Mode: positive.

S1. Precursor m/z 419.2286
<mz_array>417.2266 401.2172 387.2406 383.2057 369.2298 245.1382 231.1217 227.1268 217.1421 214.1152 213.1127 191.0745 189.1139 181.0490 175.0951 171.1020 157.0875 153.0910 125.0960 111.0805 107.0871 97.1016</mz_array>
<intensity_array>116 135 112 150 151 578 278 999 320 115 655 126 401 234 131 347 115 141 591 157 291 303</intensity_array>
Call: Ion formula probably C20H35O9+. RT = 248 s.
Annotated peaks: m/z 97.1016 C7H13+; m/z 111.0805 C7H11O+; m/z 125.0960 C8H13O+; m/z 153.0910 C9H13O2+; m/z 171.1020 C9H15O3+; m/z 181.0490 C9H9O4+; m/z 213.1127 C11H17O4+; m/z 217.1421 C11H21O4+; m/z 227.1268 C12H19O4+ (C8H16O5 lost); m/z 231.1217 C11H19O5+ (C9H16O4 lost); m/z 245.1382 C12H21O5+ (C8H14O4 lost); m/z 383.2057 C20H31O7+ (2 H2O lost); m/z 401.2172 C20H33O8+ (H2O lost)

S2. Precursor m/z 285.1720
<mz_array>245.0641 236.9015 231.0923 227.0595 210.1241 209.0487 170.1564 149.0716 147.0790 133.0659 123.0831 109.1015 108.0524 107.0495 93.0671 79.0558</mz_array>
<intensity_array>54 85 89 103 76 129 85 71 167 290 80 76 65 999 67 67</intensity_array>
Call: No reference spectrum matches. No formula scored well. By mass alone: 109.1015 C8H13+, 107.0495 C7H7O+. RT = 260 s

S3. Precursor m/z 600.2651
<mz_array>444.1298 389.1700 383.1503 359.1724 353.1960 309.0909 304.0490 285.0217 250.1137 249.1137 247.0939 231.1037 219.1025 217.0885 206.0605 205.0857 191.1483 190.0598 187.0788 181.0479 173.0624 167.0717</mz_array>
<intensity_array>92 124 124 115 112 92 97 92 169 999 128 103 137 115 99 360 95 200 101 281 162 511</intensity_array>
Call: [M+NH4]+ of C28H38O13; a weak lead is Lyoniresinol 9'-glucoside, COc1cc(C2c3c(cc(OC)c(O)c3OC)CC(CO)C2COC2OC(CO)C(O)C(O)C2O)cc(OC)c1O or something close to it. RT = 166 s.
Ranked candidates for C28H38O13 [M+NH4]+: Lyoniresinol 9'-glucoside, COc1cc(C2c3c(cc(OC)c(O)c3OC)CC(CO)C2COC2OC(CO)C(O)C(O)C2O)cc(OC)c1O (0.56); 5,5'-Dimethoxylariciresinol 4-O-glucoside, COc1cc(CC2COC(c3cc(OC)c(OC4OC(CO)C(O)C(O)C4O)c(OC)c3)C2CO)cc(OC)c1O (0.08); COc1cc(C2c3c(cc(OC)c(OC)c3O)CC(COC3OC(CO)C(O)C(O)C3O)C2CO)cc(O)c1OC (0.04); COc1cc(C2c3c(cc(OC)c(OC)c3O)CC(CO)C2COC2OC(CO)C(O)C(O)C2O)cc(OC)c1O (0.03); other (0.29)
Annotated peaks: m/z 205.0857 C12H13O3+; m/z 206.0605 C14H8NO+; m/z 217.0885 C16H11N+•; m/z 219.1025 C13H15O3+; m/z 231.1037 C17H13N+•; m/z 249.1137 C14H17O4+; m/z 309.0909 C22H13O2+; m/z 353.1960 C19H29O6+; m/z 389.1700 C17H27NO9+•

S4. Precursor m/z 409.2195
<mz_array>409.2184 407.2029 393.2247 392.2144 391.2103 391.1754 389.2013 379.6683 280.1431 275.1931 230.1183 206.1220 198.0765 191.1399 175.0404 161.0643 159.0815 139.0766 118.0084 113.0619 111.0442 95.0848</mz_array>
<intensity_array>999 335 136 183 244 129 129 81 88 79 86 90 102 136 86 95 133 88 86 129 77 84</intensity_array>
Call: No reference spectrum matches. No formula scored well. Precursor loses H2O to 391.2103. By mass alone: 95.0848 C7H11+. RT = 183 s

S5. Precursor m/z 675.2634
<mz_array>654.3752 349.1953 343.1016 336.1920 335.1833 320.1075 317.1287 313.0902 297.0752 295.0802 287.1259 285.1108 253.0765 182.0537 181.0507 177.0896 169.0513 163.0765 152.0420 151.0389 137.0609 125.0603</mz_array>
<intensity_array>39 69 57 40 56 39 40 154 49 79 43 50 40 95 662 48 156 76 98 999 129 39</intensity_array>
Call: [M+H]+ of C34H42O14; a weak lead is COc1cc(CC(CO)C(CO)Cc2ccc(OC3OC(COC(=O)c4ccc(O)c(OC)c4)C(O)C(O)C3O)c(OC)c2)ccc1O or something close to it. RT = 212 s.
Ranked candidates for C34H42O14 [M+H]+: COc1cc(CC(CO)C(CO)Cc2ccc(OC3OC(COC(=O)c4ccc(O)c(OC)c4)C(O)C(O)C3O)c(OC)c2)ccc1O (0.54); other (0.46)
Annotated peaks: m/z 151.0389 C8H7O3+; m/z 181.0507 C9H9O4+; m/z 285.1108 C17H17O4+; m/z 295.0802 C14H15O7+; m/z 297.0752 C17H13O5+; m/z 313.0902 C14H17O8+; m/z 335.1833 C19H27O5+; m/z 343.1016 C15H19O9+; m/z 349.1953 C27H25+

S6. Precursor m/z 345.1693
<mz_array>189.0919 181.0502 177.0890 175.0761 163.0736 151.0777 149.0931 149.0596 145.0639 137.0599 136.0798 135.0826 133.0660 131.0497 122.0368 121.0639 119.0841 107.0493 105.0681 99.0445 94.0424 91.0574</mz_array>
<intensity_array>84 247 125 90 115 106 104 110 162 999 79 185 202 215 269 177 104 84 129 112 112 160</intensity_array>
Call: C20H25O5+; most likely C20H24O5 as [M+H]+. No structure assigned. RT = 179 s.
Ranked candidates: 3,4-Divanillyltetrahydrofuran, COc1cc(CC2COCC2Cc2ccc(O)c(OC)c2)ccc1O as [M+H]+ (0.41); Secoisolariciresinol, COc1cc(CC(CO)C(CO)Cc2ccc(O)c(OC)c2)ccc1O as [M+H-H2O]+ (0.15); C=C(Cc1ccc(O)c(OC)c1)C(CO)Cc1ccc(O)c(OC)c1 as [M+H]+ (0.05); CC=Cc1cc(OC)c(O)c(C(CO)Cc2ccc(O)c(OC)c2)c1 as [M+H]+ (0.03); other (0.36)
Annotated peaks: m/z 94.0424 C6H6O+•; m/z 99.0445 C5H7O2+; m/z 107.0493 C7H7O+; m/z 121.0639 C8H9O+; m/z 122.0368 C7H6O2+•; m/z 131.0497 C9H7O+; m/z 137.0599 C8H9O2+; m/z 145.0639 C10H9O+; m/z 149.0596 C9H9O2+ (C11H16O3 lost); m/z 175.0761 C11H11O2+ (C9H14O3 lost); m/z 181.0502 C9H9O4+ (C11H16O lost); m/z 189.0919 C12H13O2+ (C8H12O3 lost)

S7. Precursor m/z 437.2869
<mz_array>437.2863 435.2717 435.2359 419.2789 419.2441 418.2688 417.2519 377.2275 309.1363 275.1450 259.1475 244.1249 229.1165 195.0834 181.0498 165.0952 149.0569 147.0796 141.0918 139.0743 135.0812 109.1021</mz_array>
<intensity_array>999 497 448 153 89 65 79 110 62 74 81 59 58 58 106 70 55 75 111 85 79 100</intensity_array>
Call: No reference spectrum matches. No formula scored well. By mass alone: 141.0918 C8H13O2+, 135.0812 C9H11O+, 109.1021 C8H13+. RT = 238 s

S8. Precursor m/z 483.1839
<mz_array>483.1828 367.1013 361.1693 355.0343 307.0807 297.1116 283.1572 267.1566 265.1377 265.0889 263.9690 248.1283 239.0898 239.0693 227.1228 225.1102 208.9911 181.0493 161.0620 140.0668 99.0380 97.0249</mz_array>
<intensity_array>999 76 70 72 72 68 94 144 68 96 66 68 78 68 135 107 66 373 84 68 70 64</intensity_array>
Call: [M+Na]+ of C21H32O11; a weak lead is CC(CCc1ccc(O)cc1)OC1OC(COC2OCC(O)(CO)C2O)C(O)C(O)C1O or something close to it. This ion alone may not settle the call. RT = 154 s.
Annotated peaks: m/z 181.0493 C9H9O4+; m/z 208.9911 C3H6NaO9+; m/z 225.1102 C10H18NaO4+; m/z 239.0898 C10H16NaO5+; m/z 265.0889 C8H18NaO8+; m/z 267.1566 C13H24NaO4+; m/z 297.1116 C18H17O4+ (C3H15NaO7 lost); m/z 307.0807 C13H16NaO7+ (C8H16O4 lost); m/z 361.1693 C13H29O11+ (C8H3Na lost); m/z 367.1013 C15H20NaO9+ (C6H12O2 lost); m/z 483.1828 C21H32NaO11+ (precursor)

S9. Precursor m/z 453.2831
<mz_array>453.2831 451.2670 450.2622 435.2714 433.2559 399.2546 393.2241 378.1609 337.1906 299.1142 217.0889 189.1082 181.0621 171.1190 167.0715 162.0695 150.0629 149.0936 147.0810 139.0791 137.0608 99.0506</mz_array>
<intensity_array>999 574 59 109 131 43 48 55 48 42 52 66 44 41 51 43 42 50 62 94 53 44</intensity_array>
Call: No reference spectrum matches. No formula scored well. Precursor loses H2O to 435.2714. By mass alone: 137.0608 C8H9O2+. RT = 215 s

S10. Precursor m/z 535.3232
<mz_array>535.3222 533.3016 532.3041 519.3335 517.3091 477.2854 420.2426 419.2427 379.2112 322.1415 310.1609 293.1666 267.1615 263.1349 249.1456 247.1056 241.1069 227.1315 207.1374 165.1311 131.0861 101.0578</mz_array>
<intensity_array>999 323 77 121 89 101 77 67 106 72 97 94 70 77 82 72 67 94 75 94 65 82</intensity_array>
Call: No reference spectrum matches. No formula scored well. By mass alone: 131.0861 C10H11+. RT = 254 s

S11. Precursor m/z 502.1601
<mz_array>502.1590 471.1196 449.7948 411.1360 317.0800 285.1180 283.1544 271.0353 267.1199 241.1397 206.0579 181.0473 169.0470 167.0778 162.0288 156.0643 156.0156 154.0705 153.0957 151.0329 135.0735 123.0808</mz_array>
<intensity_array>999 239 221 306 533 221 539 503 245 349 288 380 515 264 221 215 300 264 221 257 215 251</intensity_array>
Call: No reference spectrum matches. No formula scored well. Precursor loses CH5N to 471.1196. By mass alone: 123.0808 C8H11O+. RT = 137 s

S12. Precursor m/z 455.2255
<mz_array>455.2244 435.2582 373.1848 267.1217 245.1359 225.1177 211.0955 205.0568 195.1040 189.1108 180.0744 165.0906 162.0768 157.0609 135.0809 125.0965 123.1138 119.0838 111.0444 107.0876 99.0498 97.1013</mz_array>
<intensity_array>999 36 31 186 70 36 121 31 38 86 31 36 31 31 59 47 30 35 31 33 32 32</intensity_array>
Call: Ion formula probably C21H36NaO9+. This scan alone may not settle the call. RT = 259 s

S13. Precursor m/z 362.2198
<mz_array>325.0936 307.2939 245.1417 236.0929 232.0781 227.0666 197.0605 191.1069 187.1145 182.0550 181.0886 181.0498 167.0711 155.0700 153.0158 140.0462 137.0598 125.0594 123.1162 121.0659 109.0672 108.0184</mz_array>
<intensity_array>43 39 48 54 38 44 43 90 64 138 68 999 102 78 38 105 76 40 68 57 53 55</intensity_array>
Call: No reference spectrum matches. No formula scored well. By mass alone: 123.1162 C9H15+, 121.0659 C8H9O+, 108.0184 C4H2N3O+. RT = 173 s

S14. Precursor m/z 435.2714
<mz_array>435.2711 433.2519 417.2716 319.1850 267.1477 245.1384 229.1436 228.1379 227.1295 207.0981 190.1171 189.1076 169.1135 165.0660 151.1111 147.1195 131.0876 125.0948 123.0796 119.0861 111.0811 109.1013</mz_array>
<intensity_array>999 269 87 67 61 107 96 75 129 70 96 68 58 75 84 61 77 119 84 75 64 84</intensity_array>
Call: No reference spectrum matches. No formula scored well. By mass alone: 119.0861 C9H11+, 111.0811 C7H11O+, 109.1013 C8H13+. RT = 272 s

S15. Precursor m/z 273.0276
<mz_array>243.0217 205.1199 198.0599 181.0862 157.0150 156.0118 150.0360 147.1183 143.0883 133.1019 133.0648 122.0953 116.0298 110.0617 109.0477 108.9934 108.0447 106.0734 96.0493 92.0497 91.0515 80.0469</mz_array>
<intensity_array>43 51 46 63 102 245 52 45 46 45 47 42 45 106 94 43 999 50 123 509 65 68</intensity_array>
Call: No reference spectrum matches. No formula scored well. By mass alone: 108.0447 C6H6NO+, 92.0497 C6H6N+. RT = 146 s

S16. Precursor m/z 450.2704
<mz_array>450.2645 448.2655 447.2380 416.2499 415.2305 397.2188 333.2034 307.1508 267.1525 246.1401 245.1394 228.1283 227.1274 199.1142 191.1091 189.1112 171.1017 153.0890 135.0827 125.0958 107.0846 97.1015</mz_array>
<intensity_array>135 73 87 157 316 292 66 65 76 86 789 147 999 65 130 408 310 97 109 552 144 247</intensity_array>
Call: Ion formula probably C21H40NO9+. RT = 262 s.
Annotated peaks: m/z 97.1015 C7H13+; m/z 107.0846 C8H11+; m/z 125.0958 C8H13O+; m/z 171.1017 C9H15O3+; m/z 189.1112 C9H17O4+; m/z 227.1274 C12H19O4+; m/z 245.1394 C12H21O5+; m/z 415.2305 C21H35O8+ (H2O + NH3 lost)

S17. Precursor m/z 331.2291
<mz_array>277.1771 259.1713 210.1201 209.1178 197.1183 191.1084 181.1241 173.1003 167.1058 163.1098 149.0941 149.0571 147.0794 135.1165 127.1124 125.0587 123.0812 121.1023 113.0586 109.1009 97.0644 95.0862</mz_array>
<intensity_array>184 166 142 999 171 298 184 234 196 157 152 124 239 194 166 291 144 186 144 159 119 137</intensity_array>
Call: Ion formula probably C21H31O3+. This scan alone may not settle the call. RT = 228 s.
Annotated peaks: m/z 95.0862 C7H11+; m/z 97.0644 C6H9O+; m/z 109.1009 C8H13+; m/z 123.0812 C8H11O+; m/z 125.0587 C7H9O2+; m/z 127.1124 C8H15O+; m/z 135.1165 C10H15+ (C11H16O3 lost); m/z 167.1058 C10H15O2+ (C11H16O lost); m/z 197.1183 C11H17O3+ (C10H14 lost); m/z 209.1178 C12H17O3+ (C9H14 lost)

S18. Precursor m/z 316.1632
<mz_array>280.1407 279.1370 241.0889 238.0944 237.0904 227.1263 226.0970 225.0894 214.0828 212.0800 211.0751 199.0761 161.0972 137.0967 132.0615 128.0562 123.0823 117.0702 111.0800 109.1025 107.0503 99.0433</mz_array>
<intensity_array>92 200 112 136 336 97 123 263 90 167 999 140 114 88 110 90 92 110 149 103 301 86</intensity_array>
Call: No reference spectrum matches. No formula scored well. By mass alone: 137.0967 C9H13O+, 117.0702 C9H9+. RT = 207 s

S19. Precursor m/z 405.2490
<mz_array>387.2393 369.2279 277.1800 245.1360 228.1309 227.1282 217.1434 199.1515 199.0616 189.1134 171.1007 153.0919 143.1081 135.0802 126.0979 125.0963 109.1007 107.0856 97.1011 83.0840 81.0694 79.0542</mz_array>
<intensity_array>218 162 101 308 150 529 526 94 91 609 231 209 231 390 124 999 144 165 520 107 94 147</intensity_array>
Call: Ion formula probably C20H37O8+. RT = 251 s.
Annotated peaks: m/z 79.0542 C6H7+; m/z 81.0694 C6H9+; m/z 97.1011 C7H13+; m/z 107.0856 C8H11+; m/z 109.1007 C8H13+; m/z 125.0963 C8H13O+; m/z 135.0802 C9H11O+; m/z 153.0919 C9H13O2+; m/z 171.1007 C9H15O3+; m/z 189.1134 C9H17O4+; m/z 217.1434 C11H21O4+ (C9H16O4 lost); m/z 227.1282 C12H19O4+ (C8H18O4 lost); m/z 277.1800 C17H25O3+ (C3H12O5 lost); m/z 369.2279 C20H33O6+ (2 H2O lost); m/z 387.2393 C20H35O7+ (H2O lost)

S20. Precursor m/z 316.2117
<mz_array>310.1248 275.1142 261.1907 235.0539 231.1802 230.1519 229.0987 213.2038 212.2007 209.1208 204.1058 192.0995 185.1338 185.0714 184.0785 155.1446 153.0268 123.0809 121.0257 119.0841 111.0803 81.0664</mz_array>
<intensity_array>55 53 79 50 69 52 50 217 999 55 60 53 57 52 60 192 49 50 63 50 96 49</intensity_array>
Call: Ion formula probably C16H30NO5+. RT = 243 s.
Annotated peaks: m/z 111.0803 C7H11O+; m/z 123.0809 C8H11O+ (C8H19NO4 lost); m/z 185.1338 C14H17+ (C2H13NO5 lost); m/z 212.2007 C13H26NO+ (C3H4O4 lost)

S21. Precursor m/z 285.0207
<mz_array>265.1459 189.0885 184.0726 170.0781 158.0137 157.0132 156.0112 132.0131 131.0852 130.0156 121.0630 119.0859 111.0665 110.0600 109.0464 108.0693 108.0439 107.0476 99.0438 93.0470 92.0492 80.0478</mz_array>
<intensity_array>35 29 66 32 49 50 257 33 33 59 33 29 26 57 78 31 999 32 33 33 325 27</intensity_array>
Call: [M+H]+ of C10H9ClN4O2S, probably Sulfachloropyridazine, Nc1ccc(S(=O)(=O)Nc2ccc(Cl)nn2)cc1. RT = 162 s.
Ranked candidates for C10H9ClN4O2S [M+H]+: Sulfachloropyridazine, Nc1ccc(S(=O)(=O)Nc2ccc(Cl)nn2)cc1 (0.86); Sulfaclozine, Nc1ccc(S(=O)(=O)Nc2cncc(Cl)n2)cc1 (0.05); other (0.09)
Annotated peaks: m/z 92.0492 C6H6N+ (piece *c1ccc(N)cc1); m/z 108.0439 C6H6NO+ (C4H4ClN3OS lost); m/z 110.0600 C6H8NO+ (C4H2ClN3OS lost); m/z 156.0112 C6H6NO2S+ (piece *S(=O)(=O)c1ccc(N)cc1)

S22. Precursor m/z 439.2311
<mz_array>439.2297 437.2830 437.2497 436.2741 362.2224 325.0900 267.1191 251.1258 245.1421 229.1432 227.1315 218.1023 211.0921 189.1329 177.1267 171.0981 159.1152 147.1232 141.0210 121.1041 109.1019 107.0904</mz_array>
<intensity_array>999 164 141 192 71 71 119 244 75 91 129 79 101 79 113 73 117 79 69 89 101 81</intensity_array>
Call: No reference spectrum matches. No formula scored well. By mass alone: 147.1232 C5H15N4O+, 109.1019 C8H13+. RT = 276 s

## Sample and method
Species: Homo sapiens
MS platform: maXis
Sample: clinical group: transplant recipients, chronic illness; extract: methanol 100%; method: reverse phase C18, ESI positive, maXis Impact HD; material: face skin swab; side: Right; treatment: immunosuppressant therapy after organ transplant; time: lab visit
Dataset: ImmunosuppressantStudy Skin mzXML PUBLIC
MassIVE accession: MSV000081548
